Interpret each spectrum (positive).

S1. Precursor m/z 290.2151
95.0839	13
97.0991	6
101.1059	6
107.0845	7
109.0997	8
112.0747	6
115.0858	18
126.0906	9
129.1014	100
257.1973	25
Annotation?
Fragments with one fitting formula: 115.0858 C5H11N2O+, 101.1059 C5H13N2+, 97.0991 C7H13+. Observed at 382 s.

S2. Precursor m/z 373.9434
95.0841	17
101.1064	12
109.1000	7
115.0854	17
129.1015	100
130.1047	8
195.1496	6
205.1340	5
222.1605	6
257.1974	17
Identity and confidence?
Fragments with one fitting formula: 115.0854 C5H11N2O+, 101.1064 C5H13N2+. Observed at 387 s.

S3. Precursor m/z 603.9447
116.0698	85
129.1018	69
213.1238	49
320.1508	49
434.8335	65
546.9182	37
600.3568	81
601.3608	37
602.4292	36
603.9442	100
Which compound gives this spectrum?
Fragments with one fitting formula: 116.0698 C5H10NO2+. Observed at 388 s.

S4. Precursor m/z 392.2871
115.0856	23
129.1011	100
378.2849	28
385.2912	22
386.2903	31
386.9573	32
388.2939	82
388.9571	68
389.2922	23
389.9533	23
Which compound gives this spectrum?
Fragments with one fitting formula: 115.0856 C5H11N2O+. Observed at 388 s.

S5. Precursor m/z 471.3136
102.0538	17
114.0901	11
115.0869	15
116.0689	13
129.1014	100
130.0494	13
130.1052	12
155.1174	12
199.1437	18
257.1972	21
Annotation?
Fragments with one fitting formula: 116.0689 C5H10NO2+, 115.0869 C5H11N2O+, 102.0538 C4H8NO2+. Observed at 393 s.

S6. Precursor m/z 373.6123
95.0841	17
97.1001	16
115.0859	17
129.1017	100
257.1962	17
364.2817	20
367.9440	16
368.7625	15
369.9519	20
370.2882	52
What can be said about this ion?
Fragments with one fitting formula: 115.0859 C5H11N2O+, 97.1001 C7H13+. Observed at 394 s.

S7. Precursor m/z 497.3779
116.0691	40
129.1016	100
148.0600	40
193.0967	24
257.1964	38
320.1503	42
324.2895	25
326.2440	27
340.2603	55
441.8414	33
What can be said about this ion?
Fragments with one fitting formula: 116.0691 C5H10NO2+. Observed at 395 s.

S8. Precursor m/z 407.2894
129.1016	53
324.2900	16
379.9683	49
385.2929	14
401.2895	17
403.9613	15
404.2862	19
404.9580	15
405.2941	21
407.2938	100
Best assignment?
Unknown. Observed at 403 s.

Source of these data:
Species: Photorhabdus or Xenorhabdus
MS platform: impact
Study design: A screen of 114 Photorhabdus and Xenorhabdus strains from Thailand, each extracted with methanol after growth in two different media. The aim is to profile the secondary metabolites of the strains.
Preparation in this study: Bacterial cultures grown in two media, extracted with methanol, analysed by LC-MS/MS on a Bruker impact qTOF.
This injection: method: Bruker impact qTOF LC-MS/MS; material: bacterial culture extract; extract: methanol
Data set: PhotoXeno Thai screen
MassIVE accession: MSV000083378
